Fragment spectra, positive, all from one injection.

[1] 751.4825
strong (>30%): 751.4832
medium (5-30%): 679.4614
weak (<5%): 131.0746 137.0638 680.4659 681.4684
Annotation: Ion formula probably C36H72NaO14+. This ion alone may not settle the call. Estimated probability 0.76. RT 6.3 min.

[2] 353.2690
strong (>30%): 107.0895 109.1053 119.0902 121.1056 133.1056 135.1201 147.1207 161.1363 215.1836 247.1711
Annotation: Ion formula probably C21H37O4+. This scan alone may not settle the call. Some main peaks are unassigned, so the spectrum may be mixed. RT 6.3 min.

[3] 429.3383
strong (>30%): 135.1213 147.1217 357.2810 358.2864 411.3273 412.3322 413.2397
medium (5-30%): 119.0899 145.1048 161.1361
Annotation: The ion is C28H45O3+. Some main peaks are unassigned, so the spectrum may be mixed. RT 6.4 min.

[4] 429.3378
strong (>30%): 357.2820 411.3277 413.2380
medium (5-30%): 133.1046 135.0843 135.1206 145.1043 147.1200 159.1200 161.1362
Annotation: The ion is C28H45O3+. Some main peaks are unassigned, so the spectrum may be mixed. RT 6.4 min.

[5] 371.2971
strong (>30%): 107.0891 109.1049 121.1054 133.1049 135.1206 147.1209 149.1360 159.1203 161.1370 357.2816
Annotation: Likely formula C25H42O4 ([M+H-2H2O]+, ion C25H39O2+). Some main peaks are unassigned, so the spectrum may be mixed. RT 6.5 min.

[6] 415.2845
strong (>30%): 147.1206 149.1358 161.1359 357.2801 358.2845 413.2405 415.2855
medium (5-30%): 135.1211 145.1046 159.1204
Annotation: The ion is C24H40NaO4+. This scan alone may not settle the call. Some main peaks are unassigned, so the spectrum may be mixed. RT 6.5 min.

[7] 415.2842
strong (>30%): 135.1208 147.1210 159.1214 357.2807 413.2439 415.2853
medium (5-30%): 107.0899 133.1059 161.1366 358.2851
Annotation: Ion formula probably C24H40NaO4+. This scan alone may not settle the call. Some main peaks are unassigned, so the spectrum may be mixed. RT 6.5 min.

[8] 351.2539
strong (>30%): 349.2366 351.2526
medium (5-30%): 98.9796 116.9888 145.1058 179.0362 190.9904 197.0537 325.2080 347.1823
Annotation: Ion formula probably C19H36NaO4+. This ion alone may not settle the call. RT 6.5 min.

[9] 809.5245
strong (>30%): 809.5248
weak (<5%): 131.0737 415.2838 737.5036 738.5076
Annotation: Ion formula probably C39H78NaO15+. This ion alone may not settle the call. Estimated probability 0.73. RT 6.6 min.

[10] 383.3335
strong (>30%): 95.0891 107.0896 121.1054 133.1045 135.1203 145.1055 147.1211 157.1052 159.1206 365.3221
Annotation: The ion is C27H43O+. Some main peaks are unassigned, so the spectrum may be mixed. RT 6.7 min.

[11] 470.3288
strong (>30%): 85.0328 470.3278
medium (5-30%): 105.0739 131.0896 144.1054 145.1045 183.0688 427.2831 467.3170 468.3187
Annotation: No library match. No formula scored well. RT 6.7 min.

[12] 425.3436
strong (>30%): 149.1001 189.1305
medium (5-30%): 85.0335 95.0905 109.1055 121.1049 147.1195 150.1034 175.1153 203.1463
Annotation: Ion formula probably C29H45O2+. Some main peaks are unassigned, so the spectrum may be mixed. RT 6.7 min.

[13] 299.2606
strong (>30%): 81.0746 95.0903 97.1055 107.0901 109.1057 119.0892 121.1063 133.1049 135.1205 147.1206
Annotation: Ion formula probably C18H35O3+. This scan alone may not settle the call. Some main peaks are unassigned, so the spectrum may be mixed. RT 6.7 min.

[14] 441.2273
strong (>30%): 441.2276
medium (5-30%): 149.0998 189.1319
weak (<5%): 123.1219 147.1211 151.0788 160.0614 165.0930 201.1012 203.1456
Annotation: Ion formula probably C24H34NaO6+. This scan alone may not settle the call. RT 6.9 min.

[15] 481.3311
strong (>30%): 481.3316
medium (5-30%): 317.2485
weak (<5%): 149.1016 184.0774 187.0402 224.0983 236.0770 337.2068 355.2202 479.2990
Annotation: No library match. No formula scored well. RT 7.0 min.

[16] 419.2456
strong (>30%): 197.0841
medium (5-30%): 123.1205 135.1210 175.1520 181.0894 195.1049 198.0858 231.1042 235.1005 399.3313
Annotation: Ion formula probably C24H35O6+. This scan alone may not settle the call. Some main peaks are unassigned, so the spectrum may be mixed. RT 7.0 min.

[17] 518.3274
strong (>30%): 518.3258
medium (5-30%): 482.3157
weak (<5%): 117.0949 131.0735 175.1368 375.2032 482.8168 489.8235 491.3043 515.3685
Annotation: Ion formula probably C26H49NO7P+. This scan alone may not settle the call. RT 7.1 min.

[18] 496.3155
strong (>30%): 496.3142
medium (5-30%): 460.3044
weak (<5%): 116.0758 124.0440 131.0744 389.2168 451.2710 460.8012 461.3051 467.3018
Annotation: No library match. No formula scored well. RT 7.1 min.

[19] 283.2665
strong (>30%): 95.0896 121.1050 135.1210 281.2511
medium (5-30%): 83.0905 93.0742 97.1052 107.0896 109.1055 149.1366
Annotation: Ion formula probably C18H35O2+. Some main peaks are unassigned, so the spectrum may be mixed. RT 7.2 min.

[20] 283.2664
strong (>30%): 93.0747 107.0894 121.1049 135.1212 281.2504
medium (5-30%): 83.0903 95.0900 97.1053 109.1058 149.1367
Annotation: Ion formula probably C18H35O2+. Some main peaks are unassigned, so the spectrum may be mixed. RT 7.2 min.

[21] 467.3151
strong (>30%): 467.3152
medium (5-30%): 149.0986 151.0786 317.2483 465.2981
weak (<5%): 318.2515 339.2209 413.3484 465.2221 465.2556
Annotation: Ion formula probably C28H44NaO4+. This scan alone may not settle the call. RT 7.3 min.

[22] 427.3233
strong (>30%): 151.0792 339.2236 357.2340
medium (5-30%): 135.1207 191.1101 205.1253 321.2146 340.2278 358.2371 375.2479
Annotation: Ion formula probably C28H43O3+. Some main peaks are unassigned, so the spectrum may be mixed. RT 7.3 min.

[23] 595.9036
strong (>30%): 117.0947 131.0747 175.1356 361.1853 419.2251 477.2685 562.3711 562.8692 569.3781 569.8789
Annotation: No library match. No formula scored well. RT 7.5 min.

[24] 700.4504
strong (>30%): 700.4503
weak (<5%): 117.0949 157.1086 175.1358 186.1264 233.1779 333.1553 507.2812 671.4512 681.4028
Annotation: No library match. No formula scored well. RT 7.9 min.

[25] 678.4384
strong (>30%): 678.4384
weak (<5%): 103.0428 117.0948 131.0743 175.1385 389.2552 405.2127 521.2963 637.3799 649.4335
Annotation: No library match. No formula scored well. RT 8.0 min.

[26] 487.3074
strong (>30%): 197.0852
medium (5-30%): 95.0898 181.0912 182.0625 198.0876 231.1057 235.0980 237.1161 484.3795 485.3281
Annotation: The ion is C29H43O6+. This scan alone may not settle the call. Some main peaks are unassigned, so the spectrum may be mixed. RT 8.0 min.

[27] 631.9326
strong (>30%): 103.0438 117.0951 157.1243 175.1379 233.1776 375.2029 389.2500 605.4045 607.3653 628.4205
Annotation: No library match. No formula scored well. RT 8.0 min.

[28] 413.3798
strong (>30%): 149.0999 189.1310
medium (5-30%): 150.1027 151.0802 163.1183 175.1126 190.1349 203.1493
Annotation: Ion formula probably C29H49O+. This scan alone may not settle the call. Some main peaks are unassigned, so the spectrum may be mixed. RT 8.0 min.

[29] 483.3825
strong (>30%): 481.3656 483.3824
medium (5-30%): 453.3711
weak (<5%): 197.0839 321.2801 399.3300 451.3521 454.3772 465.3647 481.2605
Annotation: Ion formula probably C30H52NaO3+. This scan alone may not settle the call. RT 8.1 min.

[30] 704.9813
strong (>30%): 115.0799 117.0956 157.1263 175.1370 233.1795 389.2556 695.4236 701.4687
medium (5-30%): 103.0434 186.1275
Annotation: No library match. Candidate ion formulas, none certain: C18H21BrF2KN4O16+ (51% of fragment height). The first would be C18H21BrF2N4O16 as [M+K]+. RT 8.1 min.

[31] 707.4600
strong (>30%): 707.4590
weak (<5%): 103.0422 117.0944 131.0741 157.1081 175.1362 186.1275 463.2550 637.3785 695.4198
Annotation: Ion formula probably C34H68NaO13+. This scan alone may not settle the call. RT 8.2 min.

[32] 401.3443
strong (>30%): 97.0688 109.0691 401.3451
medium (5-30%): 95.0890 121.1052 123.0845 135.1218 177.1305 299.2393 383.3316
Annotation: Likely formula C27H44O2 ([M+H]+, ion C27H45O2+). Some main peaks are unassigned, so the spectrum may be mixed. RT 8.2 min.

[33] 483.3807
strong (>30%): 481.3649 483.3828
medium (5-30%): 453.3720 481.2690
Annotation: Ion formula probably C30H52NaO3+. This scan alone may not settle the call. RT 8.2 min.

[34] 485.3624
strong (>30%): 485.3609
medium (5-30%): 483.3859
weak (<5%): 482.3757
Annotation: The ion is C29H50NaO4+. This ion alone may not settle the call. RT 8.3 min.

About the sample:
Source: Mus musculus
Instrument: impact
Material: feces
Treatment: Trypanosoma cruzi infection (CL+Luc)
Method: LC-MS C18 positive ESI, maXis Impact
Infection phase: post
Latitude and longitude as deposited: 32.84 N, 117.26 W
Extract: 50% methanol
Time: day 35 post-infection
Health: Chagas disease (infected)
